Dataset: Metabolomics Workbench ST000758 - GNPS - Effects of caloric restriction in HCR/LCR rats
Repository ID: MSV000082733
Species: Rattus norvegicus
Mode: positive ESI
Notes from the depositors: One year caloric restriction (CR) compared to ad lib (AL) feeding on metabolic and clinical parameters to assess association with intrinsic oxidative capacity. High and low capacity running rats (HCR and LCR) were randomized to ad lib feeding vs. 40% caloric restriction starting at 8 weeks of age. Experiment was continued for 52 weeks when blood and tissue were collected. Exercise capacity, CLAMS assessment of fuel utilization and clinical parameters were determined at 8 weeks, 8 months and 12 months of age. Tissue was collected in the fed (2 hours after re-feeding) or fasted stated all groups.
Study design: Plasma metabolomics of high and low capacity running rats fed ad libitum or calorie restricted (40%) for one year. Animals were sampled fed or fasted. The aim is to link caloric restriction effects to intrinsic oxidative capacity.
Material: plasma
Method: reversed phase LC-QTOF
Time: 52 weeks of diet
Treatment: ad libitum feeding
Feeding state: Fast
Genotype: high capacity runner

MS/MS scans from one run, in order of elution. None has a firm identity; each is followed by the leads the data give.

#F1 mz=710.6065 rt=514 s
161.131;85|295.231;86|369.348;318|371.367;84 [C27H47+]|381.352;999 [C28H45+]|382.360;86|383.365;171 [C28H47+]|397.381;96 [C29H49+]|657.553;84|675.565;206
Annotation: Tentative composition C46H80NO4+. Estimated probability 0.53.

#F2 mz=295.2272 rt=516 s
81.034;69 [C5H5O+]|81.072;101|93.072;107|151.111;247 [C10H15O+]|151.125;123|161.139;73|163.111;115 [C11H15O+]|179.144;143 [C12H19O+]|277.217;999 [C18H29O2+ loss of H2O]|295.227;474 [C18H31O3+ precursor]
Annotation: Ion formula C18H31O3+; adduct and structure open. This scan alone may not settle the call. Estimated probability 0.98.

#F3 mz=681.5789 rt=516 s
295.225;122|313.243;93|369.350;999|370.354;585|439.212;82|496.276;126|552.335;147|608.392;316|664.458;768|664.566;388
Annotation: Tentative composition C45H77O4+. This scan alone may not settle the call.

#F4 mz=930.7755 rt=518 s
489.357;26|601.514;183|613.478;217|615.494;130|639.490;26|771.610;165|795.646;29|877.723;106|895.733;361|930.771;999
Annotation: Tentative composition C57H104NO8+. This scan alone may not settle the call.

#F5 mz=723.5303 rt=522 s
301.216;42|319.227;48 [C20H31O3+]|369.351;762|370.355;999|670.566;46|688.571;122|706.582;79|723.535;64 [C47H72NaO4+ precursor]
Annotation: Likely formula C47H72O4 ([M+Na]+, ion C47H72NaO4+). Another ion of the same compound would help confirm this. Estimated probability 0.82.

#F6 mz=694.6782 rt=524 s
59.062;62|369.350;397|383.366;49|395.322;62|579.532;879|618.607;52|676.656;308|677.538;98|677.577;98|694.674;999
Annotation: Likely inorganic or metal-containing ion. This scan alone may not settle the call. Estimated probability 0.78.

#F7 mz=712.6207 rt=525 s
147.116;41 [C11H15+]|161.132;41 [C12H17+]|277.218;47|295.225;136 [C18H31O3+]|369.350;712 [C27H45+]|383.366;999 [C28H47+]|663.569;70 [C45H75O3+ loss of CH7NO]|677.583;250
Annotation: Tentative composition C46H82NO4+. Estimated probability 0.65.
Possible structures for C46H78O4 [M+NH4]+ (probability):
CCCCCCCCC=CCCCCCCCC(=O)OC(=O)OC1CCC2(C)C(=CCC3C2CCC2(C)C(C(C)CCCC(C)C)CCC32)C1: 0.26
CCCCCC=CC=CC(CCCCCCCC(=O)OC1CCC2(C)C(=CCC3C2CCC2(C)C(C(C)CCC(C)C(C)C)CCC32)C1)OO (in silico): 0.04
none of these: 0.70

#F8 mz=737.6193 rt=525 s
59.063;75|102.128;16 [C6H16N+]|319.227;13 [C20H31O3+]|369.352;76 [C27H45+]|370.352;110|383.365;75|384.370;106|688.572;16|702.589;28|737.614;999 [C47H81N2O4+ precursor]
Annotation: Ion formula C47H81N2O4+; adduct and structure open. Another ion of the same compound would help confirm this. Estimated probability 0.91.

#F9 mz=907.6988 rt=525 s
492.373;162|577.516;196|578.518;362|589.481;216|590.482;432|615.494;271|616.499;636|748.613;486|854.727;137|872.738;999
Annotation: Ion formula C55H96NaO8+; adduct and structure open. Another ion of the same compound would help confirm this.

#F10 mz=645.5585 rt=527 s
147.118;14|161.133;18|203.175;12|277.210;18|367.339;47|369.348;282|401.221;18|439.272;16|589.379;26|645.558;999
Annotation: Tentative composition C45H73O2+. This scan alone may not settle the call.

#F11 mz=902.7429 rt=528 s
293.211;121 [C18H29O3+]|575.502;393 [C37H67O4+]|603.462;45 [C37H63O6+]|605.476;405 [C37H65O6+]|629.477;772 [C39H65O6+]|631.490;41 [C39H67O6+]|867.704;94 [C55H95O7+ loss of H2O + NH3]|885.718;177 [C55H97O8+ loss of NH3]|902.740;999 [C55H100NO8+ precursor]
Annotation: Tentative composition C55H100NO8+.

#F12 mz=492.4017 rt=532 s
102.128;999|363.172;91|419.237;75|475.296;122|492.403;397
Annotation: Low-mass fragments fit 102.128 C6H16N+. Tentative formulas, best first: C30H54NO4+, score 0.29. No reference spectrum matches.

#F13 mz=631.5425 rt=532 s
263.199;49 [C17H27O2+]|367.334;40|369.351;999 [C27H45+]|631.544;460 [C44H71O2+ precursor]
Annotation: Tentatively the lipid CE 17:4 (C44H70O2, [M+H]+). Estimated probability 0.93.

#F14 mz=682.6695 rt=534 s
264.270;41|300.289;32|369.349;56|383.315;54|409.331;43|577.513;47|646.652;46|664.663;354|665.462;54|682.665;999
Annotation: Neutral losses: H2O to 664.663, 2 H2O to 646.652. Tentative formulas, best first: C43H88NO4+, score 0.49. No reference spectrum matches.

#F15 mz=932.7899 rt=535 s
493.387;41 [C30H53O5+]|533.417;57|603.533;184 [C39H71O4+]|613.481;50|615.495;273 [C39H67O5+]|617.511;28 [C39H69O5+]|773.623;109|879.738;84 [C57H99O6+ loss of 2 H2O + NH3]|897.749;316|932.786;999 [C57H106NO8+ precursor]
Annotation: Ion formula C57H106NO8+; adduct and structure open. Class: Glycerolipids. Estimated probability 1.00.

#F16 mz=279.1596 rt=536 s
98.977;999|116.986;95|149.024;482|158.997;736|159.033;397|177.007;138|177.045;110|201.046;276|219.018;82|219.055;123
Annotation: Probably not a sample metabolite as such: calcium adduct ion, CaC10H27N2O4+. Estimated probability 0.73.

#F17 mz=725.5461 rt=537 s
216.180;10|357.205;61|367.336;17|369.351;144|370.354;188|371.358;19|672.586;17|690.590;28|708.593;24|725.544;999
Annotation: Tentative composition C47H74NaO4+. Another ion of the same compound would help confirm this.

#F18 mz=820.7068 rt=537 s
88.113;53|369.354;63 [C27H45+]|493.392;43 [C30H53O5+]|519.409;84|521.419;100 [C32H57O5+]|547.439;55 [C34H59O5+]|605.551;50 [C39H73O4+]|631.560;72|803.669;129|820.707;999 [C50H94NO7+ precursor]
Annotation: Tentative composition C50H94NO7+. This scan alone may not settle the call. Estimated probability 0.59.

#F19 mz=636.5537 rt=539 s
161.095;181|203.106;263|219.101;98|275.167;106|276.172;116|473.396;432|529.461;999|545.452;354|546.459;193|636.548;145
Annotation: Tentative composition C39H74NO5+. Much of the strong signal is not assigned to this ion.

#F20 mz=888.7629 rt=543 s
261.222;42 [C18H29O+]|573.486;90 [C37H65O4+]|575.502;125 [C37H67O4+]|597.486;196|835.714;52 [C55H95O5+ loss of 2 H2O + NH3]|853.724;999 [C55H97O6+ loss of H2O + NH3]|888.762;245 [C55H102NO7+ precursor]
Annotation: Likely formula C55H98O7 ([M+NH4]+, ion C55H102NO7+). Estimated probability 0.99.

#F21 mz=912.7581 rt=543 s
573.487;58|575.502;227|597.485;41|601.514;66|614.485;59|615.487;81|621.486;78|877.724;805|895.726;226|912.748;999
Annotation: Tentative composition C57H100NO7+. The selected precursor is its M+2 isotope peak.

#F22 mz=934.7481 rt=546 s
575.501;143|589.479;374 [C35H66NaO5+]|605.544;187 [C37H74NaO4+]|615.495;248|617.509;189 [C37H70NaO5+]|643.528;123|661.478;177 [C41H66NaO5+]|775.640;233 [C46H88NaO7+]|899.760;476|917.718;999 [C57H98NaO7+ loss of NH3]
Annotation: Tentative composition C57H101NNaO7+. Another ion of the same compound would help confirm this. Estimated probability 0.68.

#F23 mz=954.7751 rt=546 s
577.516;183|601.516;30|603.534;99|627.530;24 [C39H72NaO4+]|655.488;127 [C39H68NaO6+]|663.494;24|681.510;67 [C41H70NaO6+]|919.732;123|937.742;98 [C57H102NaO8+ loss of NH3]|954.771;999 [C57H105NNaO8+ precursor]
Annotation: Tentative composition C57H105NNaO8+. Another ion of the same compound would help confirm this. Estimated probability 0.59.

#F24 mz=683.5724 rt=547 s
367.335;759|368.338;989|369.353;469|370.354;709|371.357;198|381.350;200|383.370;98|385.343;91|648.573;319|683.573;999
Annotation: Tentative composition C48H75O2+. This scan alone may not settle the call.

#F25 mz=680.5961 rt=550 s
367.337;139 [C27H43+]|369.352;999 [C27H45+]|551.326;42|607.389;48|645.557;325 [C45H73O2+ loss of H2O + NH3]|663.450;191|680.604;203 [C45H78NO3+ precursor]
Annotation: Likely formula C45H74O3 ([M+NH4]+, ion C45H78NO3+). Estimated probability 0.99.

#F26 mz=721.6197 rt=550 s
59.063;51|317.212;62 [C20H29O3+]|335.221;111|336.225;83|369.352;733 [C27H45+]|370.354;999|580.534;91|686.555;82|686.597;54|704.569;169
Annotation: Tentative composition C47H81N2O3+. Another ion of the same compound would help confirm this. Estimated probability 0.76.

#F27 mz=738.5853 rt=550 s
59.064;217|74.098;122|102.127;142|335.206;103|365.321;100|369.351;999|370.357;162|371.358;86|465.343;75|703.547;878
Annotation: Neutral losses: H2O + NH3 to 703.547. Low-mass fragments fit 102.127 C6H16N+. No formula scored well. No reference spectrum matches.

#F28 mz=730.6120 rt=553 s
327.230;40 [C22H31O2+]|369.351;999 [C27H45+]|695.572;161 [C49H75O2+ loss of H2O + NH3]|730.608;201 [C49H80NO3+ precursor]
Annotation: Likely the lipid CE 22:6;O (C49H76O3, [M+NH4]+). Estimated probability 0.85.

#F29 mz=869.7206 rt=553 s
179.143;23 [C12H19O+]|277.217;110 [C18H29O2+]|575.502;365 [C37H67O4+]|587.465;36 [C37H63O5+]|589.481;274 [C37H65O5+]|613.482;407 [C39H65O5+]|615.498;41 [C39H67O5+]|711.570;17|869.720;999 [C55H97O7+ precursor]
Annotation: Tentative composition C55H97O7+.

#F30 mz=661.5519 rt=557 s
275.201;85 [C18H27O2+]|293.210;220|367.334;61|369.350;999|383.367;53|643.638;102|661.552;339 [C43H74NaO3+ precursor]
Annotation: Tentative composition C43H74NaO3+. Another ion of the same compound would help confirm this. Estimated probability 0.60.
